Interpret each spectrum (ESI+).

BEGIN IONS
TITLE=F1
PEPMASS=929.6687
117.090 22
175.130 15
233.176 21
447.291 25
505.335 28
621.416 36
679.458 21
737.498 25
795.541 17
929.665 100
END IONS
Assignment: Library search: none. No formula scored well. It comes off at 573 s.

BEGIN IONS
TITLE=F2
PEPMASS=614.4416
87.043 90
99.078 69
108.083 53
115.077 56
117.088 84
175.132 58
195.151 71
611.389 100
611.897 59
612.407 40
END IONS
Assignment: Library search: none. No formula scored well. Small ions: 87.043 C4H7O2+. It comes off at 576 s.

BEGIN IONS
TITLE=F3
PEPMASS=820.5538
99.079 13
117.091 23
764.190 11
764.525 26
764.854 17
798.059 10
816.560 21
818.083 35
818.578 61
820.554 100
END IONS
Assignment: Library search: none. No formula scored well. It comes off at 576 s.

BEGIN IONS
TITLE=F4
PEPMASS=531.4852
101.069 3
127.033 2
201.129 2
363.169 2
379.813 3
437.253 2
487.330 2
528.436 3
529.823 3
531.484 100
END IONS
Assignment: Tentative composition C32H64N2NaO2+. This ion alone may not settle the call. It comes off at 582 s.

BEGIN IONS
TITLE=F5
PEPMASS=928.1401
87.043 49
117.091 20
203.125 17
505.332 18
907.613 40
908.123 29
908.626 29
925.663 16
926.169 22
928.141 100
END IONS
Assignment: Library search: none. No formula scored well. Small ions: 87.043 C4H7O2+. It comes off at 583 s.

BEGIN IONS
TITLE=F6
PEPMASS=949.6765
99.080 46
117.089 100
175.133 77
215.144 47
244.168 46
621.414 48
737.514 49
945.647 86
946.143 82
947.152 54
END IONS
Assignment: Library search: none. No formula scored well. Small ions: 99.080 C6H11O+. It comes off at 586 s.

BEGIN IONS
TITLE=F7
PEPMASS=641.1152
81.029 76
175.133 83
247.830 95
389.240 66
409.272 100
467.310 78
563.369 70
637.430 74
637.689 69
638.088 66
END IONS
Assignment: Tentative composition C30H25O16+. This scan alone may not settle the call. Much of the strong signal is not assigned to this ion. It comes off at 586 s.

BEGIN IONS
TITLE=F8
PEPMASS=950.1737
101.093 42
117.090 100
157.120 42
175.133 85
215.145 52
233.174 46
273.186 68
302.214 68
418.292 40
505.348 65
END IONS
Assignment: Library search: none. No formula scored well. It comes off at 588 s.

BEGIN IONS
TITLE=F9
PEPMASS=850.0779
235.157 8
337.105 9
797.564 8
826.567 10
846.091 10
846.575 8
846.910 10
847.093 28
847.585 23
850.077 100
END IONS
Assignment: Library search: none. No formula scored well. It comes off at 588 s.

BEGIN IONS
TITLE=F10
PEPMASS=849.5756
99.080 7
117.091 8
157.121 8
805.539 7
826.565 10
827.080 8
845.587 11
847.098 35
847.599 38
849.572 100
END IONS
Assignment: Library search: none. No formula scored well. Small ions: 117.091 C6H13O2+. It comes off at 590 s.

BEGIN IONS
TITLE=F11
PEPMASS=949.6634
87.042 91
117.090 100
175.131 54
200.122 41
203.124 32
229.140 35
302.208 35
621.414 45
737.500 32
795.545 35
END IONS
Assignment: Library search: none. No formula scored well. It comes off at 592 s.

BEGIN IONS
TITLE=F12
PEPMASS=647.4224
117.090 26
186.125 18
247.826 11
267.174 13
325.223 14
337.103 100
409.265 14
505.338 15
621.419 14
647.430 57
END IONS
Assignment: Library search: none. No formula scored well. It comes off at 592 s.

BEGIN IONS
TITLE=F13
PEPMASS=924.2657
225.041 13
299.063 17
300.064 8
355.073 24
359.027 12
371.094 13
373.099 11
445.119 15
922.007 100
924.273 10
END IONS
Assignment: Reads as siloxane background ion. This scan alone may not settle the call. Estimated probability 0.93. It comes off at 595 s.

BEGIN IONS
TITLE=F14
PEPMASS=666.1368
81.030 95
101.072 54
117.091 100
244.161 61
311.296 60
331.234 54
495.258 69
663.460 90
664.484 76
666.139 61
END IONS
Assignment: Reads as inorganic or metal-containing ion. This scan alone may not settle the call. Estimated probability 0.77. It comes off at 595 s.

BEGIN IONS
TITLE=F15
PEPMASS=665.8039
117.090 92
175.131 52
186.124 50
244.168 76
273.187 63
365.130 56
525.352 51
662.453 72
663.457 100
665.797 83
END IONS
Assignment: Reads as inorganic or metal-containing ion. This scan alone may not settle the call. Estimated probability 0.78. It comes off at 595 s.

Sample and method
Species: Homo sapiens
MS platform: maXis
Preparation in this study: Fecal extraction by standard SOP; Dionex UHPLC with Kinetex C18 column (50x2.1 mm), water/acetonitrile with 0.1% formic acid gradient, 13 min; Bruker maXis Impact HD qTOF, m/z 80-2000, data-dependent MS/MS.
Sample metadata: material: feces
Dataset: Danone fermentation study
Tags: fecal, fermentation, fermented foods
Accession: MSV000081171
